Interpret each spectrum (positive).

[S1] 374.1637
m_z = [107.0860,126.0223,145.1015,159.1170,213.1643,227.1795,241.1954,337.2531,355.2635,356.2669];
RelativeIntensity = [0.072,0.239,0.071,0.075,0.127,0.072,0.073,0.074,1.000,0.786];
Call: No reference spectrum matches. No formula scored well. Low-mass fragments fit 159.1170 C12H15+, 145.1015 C11H13+, 107.0860 C8H11+. Eluted at 16.0 min.

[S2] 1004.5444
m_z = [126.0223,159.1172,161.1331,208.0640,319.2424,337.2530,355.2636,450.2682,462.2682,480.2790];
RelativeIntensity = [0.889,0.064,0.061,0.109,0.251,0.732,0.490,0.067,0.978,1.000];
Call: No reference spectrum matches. No formula scored well. Low-mass fragments fit 161.1331 C12H17+, 159.1172 C12H15+. Eluted at 16.3 min.

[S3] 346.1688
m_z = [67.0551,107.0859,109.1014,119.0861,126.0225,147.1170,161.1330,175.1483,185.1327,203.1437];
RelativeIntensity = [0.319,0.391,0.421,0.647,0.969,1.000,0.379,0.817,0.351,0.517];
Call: Tentatively the lipid FA 14:3;O amide of taurine (C16H27NO5S, [M+H]+). Eluted at 16.0 min.

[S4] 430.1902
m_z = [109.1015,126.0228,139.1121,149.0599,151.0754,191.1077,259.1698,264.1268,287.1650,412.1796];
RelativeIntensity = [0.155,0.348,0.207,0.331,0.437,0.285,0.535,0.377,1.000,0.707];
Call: Ion formula probably C20H32NO7S+. Eluted at 16.3 min.

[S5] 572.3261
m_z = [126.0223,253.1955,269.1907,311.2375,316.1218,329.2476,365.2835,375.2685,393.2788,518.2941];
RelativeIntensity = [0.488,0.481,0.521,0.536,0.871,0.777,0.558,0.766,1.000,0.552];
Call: Ion C29H50NO8S+, likely [M+H]+ of C29H49NO8S; structure open. Class: Steroids and steroid derivatives. Eluted at 16.0 min.

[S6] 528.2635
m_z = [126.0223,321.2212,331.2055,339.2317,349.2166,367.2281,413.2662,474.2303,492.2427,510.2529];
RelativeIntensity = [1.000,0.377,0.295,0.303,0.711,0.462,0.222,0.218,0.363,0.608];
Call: Ion C26H42NO8S+, likely [M+H]+ of C26H41NO8S; structure open. Class: Steroids and steroid derivatives. Eluted at 16.0 min.

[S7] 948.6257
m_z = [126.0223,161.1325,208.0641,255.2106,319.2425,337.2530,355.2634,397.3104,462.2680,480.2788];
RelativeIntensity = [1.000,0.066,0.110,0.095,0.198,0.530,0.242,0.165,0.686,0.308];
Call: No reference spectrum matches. No formula scored well. Low-mass fragments fit 161.1325 C12H17+. Eluted at 16.5 min.

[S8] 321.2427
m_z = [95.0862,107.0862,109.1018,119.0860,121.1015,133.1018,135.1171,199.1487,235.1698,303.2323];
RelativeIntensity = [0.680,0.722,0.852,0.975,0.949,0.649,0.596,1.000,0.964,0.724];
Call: Composition C20H33O3+; not identified further. Eluted at 16.1 min.

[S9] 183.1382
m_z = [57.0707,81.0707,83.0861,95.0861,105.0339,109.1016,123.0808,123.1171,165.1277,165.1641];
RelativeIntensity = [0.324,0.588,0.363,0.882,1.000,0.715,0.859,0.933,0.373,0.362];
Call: Ion C11H19O2+, likely [M+H]+ of C11H18O2; structure open. Eluted at 16.0 min.

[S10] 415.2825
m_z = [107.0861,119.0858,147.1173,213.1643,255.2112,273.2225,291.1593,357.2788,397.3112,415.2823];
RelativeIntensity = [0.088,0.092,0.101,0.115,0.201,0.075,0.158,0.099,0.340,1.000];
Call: Composition C24H40NaO4+; not identified further. Class: Steroids and steroid derivatives. Eluted at 16.1 min.

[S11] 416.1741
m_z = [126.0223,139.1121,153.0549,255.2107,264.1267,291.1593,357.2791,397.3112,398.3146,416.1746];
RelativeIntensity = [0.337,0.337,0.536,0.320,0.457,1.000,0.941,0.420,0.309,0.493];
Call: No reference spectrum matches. No formula scored well. Eluted at 16.1 min.

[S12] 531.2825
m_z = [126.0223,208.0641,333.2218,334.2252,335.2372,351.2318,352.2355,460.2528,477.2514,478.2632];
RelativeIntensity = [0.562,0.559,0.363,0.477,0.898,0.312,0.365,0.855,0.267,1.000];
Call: Ion C26H44NO8S+, likely [M+H]+ of C26H43NO8S; structure open. Class: Steroids and steroid derivatives. What was isolated is the M+1 isotope of that ion. Eluted at 16.5 min.

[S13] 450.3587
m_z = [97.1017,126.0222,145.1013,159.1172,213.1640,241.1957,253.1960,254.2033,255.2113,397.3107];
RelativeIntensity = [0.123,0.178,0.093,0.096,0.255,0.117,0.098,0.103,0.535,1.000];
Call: Ion C27H48NO4+, likely [M+NH4]+ of C27H44O4; structure open. Class: Steroids and steroid derivatives. Eluted at 16.5 min.
Chance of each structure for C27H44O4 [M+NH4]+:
11% 3beta,7alpha-Dihydroxy-5-cholestenoate, CC(CCCC(C)C1CCC2C3C(O)C=C4CC(O)CCC4(C)C3CCC12C)C(=O)O
89% other

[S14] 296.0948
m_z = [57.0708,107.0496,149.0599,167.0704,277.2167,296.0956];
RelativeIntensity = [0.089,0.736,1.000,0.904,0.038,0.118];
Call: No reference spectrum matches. Formula candidates: C14H18NO4S+ (87% of fragment height). Top candidate: [M+H]+ of C14H17NO4S. Low-mass fragments fit 57.0708 C4H9+. Eluted at 16.4 min.

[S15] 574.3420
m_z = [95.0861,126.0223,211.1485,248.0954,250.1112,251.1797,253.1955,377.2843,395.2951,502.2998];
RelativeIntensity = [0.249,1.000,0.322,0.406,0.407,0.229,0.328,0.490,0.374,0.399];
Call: [M+H]+ of C29H51NO8S; probably CC(CCC(O)C(C)C(=O)NCCS(=O)(=O)O)C1CCC2C3C(O)CC4CC(O)CCC4(C)C3CC(O)C12C or a near isomer. Class: Steroids and steroid derivatives. Eluted at 16.0 min.

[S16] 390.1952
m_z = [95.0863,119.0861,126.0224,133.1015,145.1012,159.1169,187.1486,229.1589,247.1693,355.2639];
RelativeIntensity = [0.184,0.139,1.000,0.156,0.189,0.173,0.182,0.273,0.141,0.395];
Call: Ion formula probably C18H32NO6S+. Eluted at 16.4 min.

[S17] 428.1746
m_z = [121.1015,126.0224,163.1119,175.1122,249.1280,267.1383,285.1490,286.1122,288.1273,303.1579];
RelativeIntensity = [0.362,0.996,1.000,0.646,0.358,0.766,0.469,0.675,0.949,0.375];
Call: Ion formula probably C20H30NO7S+. Eluted at 16.2 min.

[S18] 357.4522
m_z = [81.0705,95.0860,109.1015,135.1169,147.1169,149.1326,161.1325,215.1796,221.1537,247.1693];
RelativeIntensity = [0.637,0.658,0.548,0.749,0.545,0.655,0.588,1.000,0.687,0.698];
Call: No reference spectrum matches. No formula scored well. Low-mass fragments fit 149.1326 C11H17+, 147.1169 C11H15+, 135.1169 C10H15+, 109.1015 C8H13+, 95.0860 C7H11+, 81.0705 C6H9+. Eluted at 16.1 min.

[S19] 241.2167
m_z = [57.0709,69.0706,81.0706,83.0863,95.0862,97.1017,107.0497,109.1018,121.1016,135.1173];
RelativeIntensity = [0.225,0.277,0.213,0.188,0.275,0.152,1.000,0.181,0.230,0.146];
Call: Ion C15H29O2+, likely [M+H]+ of C15H28O2; structure open. Eluted at 16.0 min.

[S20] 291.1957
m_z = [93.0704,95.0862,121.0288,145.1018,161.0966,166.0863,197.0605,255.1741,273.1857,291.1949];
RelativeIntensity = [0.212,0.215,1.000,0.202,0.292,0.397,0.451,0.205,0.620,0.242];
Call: Ion C18H27O3+, likely [M+H]+ of C18H26O3; structure open. Eluted at 16.4 min.

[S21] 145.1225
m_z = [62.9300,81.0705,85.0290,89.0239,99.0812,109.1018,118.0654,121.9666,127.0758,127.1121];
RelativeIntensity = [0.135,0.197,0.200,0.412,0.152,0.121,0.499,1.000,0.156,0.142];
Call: Ion C8H17O2+, likely [M+H]+ of C8H16O2; structure open. Some main peaks are unassigned, so the spectrum may be mixed. Eluted at 16.5 min.

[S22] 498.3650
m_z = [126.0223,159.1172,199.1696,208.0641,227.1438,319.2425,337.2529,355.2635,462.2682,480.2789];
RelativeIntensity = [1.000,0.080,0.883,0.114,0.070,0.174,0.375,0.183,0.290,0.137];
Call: Ion formula probably C24H52NO9+. A better scan would help confirm this. Some main peaks are unassigned, so the spectrum may be mixed. Eluted at 16.5 min.

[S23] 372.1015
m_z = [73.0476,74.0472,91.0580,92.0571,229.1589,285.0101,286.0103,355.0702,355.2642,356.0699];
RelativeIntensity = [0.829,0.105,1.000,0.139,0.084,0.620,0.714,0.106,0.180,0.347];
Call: Likely metal adduct ion. A better scan would help confirm this. Eluted at 16.1 min.

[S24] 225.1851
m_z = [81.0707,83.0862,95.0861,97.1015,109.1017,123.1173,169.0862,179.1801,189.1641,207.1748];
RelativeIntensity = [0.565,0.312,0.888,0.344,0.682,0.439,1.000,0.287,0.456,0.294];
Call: Composition C14H25O2+; not identified further. Eluted at 16.3 min.

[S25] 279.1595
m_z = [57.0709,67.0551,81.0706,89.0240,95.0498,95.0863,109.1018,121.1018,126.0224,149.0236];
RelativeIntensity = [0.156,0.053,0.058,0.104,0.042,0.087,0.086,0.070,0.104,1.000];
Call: Ion C16H23O4+, likely [M+H]+ of C16H22O4; structure open. Class: Benzene and substituted derivatives. Eluted at 16.5 min.
Chance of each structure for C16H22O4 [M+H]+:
27% Dibutyl phthalate, CCCCOC(=O)c1ccccc1C(=O)OCCCC
7% Diisobutyl phthalate, CC(C)COC(=O)c1ccccc1C(=O)OCC(C)C
3% Octyl hydrogen phthalate, CCCCCCCCOC(=O)c1ccccc1C(=O)O
63% other

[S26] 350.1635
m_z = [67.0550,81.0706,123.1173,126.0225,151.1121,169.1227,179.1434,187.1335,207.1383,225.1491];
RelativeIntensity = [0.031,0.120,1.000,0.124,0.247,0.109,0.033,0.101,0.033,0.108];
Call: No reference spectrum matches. Formula candidates: C15H28NO6S+ (97% of fragment height). Top candidate: [M+H]+ of C15H27NO6S. Low-mass fragments fit 123.1173 C9H15+, 81.0706 C6H9+. Eluted at 16.3 min.

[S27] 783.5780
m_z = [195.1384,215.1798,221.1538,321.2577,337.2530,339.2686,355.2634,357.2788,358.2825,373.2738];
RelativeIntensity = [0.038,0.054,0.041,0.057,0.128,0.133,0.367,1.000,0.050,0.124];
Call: [M+H]+ of C48H78O8; a weak lead is CC(CCC(=O)O)C1CCC2C3C(O)CC4CC(OC(=O)CCC(C)C5CCC6C7C(O)CC8CC(O)CCC8(C)C7CC(O)C56C)CCC4(C)C3CCC12C or something close to it. Eluted at 16.2 min.
Chance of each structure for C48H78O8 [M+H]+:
38% CC(CCC(=O)O)C1CCC2C3C(O)CC4CC(OC(=O)CCC(C)C5CCC6C7C(O)CC8CC(O)CCC8(C)C7CC(O)C56C)CCC4(C)C3CCC12C
10% CC(CCC(=O)OC1CCC2(C)C(C1)CC(O)C1C2CC(O)C2(C)C(C(C)CCC(=O)O)CCC12)C1CCC2C3CCC4CC(O)CCC4(C)C3CC(O)C12C
7% CC(CCC(=O)OC1CCC2(C)C(C1)CC(O)C1C2CC(O)C2(C)C(C(C)CCC(=O)O)CCC12)C1CCC2C3C(O)CC4CC(O)CCC4(C)C3CCC12C
45% other

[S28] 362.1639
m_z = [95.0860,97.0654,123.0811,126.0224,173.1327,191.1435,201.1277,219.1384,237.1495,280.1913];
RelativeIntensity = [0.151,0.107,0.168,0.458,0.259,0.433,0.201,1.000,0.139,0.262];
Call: Ion C16H28NO6S+, likely [M+H]+ of C16H27NO6S; structure open. Eluted at 16.4 min.

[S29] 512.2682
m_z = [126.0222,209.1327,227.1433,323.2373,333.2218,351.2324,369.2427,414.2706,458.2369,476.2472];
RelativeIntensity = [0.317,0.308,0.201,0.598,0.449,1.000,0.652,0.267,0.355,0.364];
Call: Ion formula probably C26H42NO7S+. Class: Steroids and steroid derivatives. Eluted at 16.1 min.

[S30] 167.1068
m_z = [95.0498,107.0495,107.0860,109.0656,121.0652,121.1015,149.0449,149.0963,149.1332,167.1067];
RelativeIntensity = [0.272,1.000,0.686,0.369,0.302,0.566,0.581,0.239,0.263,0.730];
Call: Ion C10H15O2+, likely [M+H]+ of C10H14O2; structure open. Eluted at 16.3 min.
Chance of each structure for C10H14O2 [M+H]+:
6% Nepetalactone, CC1=COC(=O)C2C(C)CCC12
4% 4-(3-hydroxybutyl)phenol, CC(O)CCc1ccc(O)cc1
4% 3a,6-dimethyl-3,4,5,7a-tetrahydro-1-benzofuran-2-one, CC1=CC2OC(=O)CC2(C)CC1
86% other

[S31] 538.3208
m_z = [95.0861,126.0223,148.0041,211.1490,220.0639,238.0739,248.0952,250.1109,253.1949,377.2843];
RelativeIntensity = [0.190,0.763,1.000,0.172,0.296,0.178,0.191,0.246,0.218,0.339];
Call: Ion formula probably C29H48NO6S+. Eluted at 16.0 min.

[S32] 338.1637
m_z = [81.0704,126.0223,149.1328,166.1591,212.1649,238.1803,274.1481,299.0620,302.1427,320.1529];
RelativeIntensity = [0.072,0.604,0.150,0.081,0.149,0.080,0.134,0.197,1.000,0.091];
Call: Ion C14H28NO6S+, likely [M+H]+ of C14H27NO6S; structure open. Eluted at 16.0 min.
Chance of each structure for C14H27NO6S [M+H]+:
18% O=C(O)CCCCCCCCCCC(=O)NCCS(=O)(=O)O (in silico)
82% other

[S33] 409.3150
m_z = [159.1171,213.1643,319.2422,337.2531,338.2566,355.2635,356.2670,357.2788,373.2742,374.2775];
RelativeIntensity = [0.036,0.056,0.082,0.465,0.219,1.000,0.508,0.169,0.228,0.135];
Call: [M+NH4]+ of C24H38O4; a weak lead is 7alpha-hydroxy-3-oxo-5beta-cholan-24-oate, CC(CCC(=O)O)C1CCC2C3C(O)CC4CC(=O)CCC4(C)C3CCC12C or something close to it. Class: Steroids and steroid derivatives. What was isolated is the M+1 isotope of that ion. Eluted at 16.2 min.

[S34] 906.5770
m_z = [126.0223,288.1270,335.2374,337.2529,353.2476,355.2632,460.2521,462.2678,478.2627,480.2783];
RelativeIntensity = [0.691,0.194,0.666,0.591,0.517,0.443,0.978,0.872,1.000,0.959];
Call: Ion formula probably C50H84NO11S+. Eluted at 16.2 min.
Chance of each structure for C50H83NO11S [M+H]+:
21% CC(CCC(=O)OC1CCC2(C)C(C1)CC(O)C1C2CC(O)C2(C)C(C(C)CCC(=O)NCCS(=O)(=O)O)CCC12)C1CCC2C3C(O)CC4CC(O)CCC4(C)C3CC(O)C12C
9% CC(CCC(=O)NCCS(=O)(=O)OC1CCC2(C)C(C1)CC(O)C1C2CC(O)C2(C)C(C(C)CCC(=O)O)CCC12)C1CCC2C3C(O)CC4CC(O)CCC4(C)C3CC(O)C12C
70% other

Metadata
Organism: Mus musculus
MS platform: Q-Exactive
Study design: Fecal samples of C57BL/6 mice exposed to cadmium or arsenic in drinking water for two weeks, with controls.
This injection: strain: C57BL/6; material: feces; time: 2 weeks exposure; method: nanoLC Q-Exactive positive DDA; medium: drinking water
Project: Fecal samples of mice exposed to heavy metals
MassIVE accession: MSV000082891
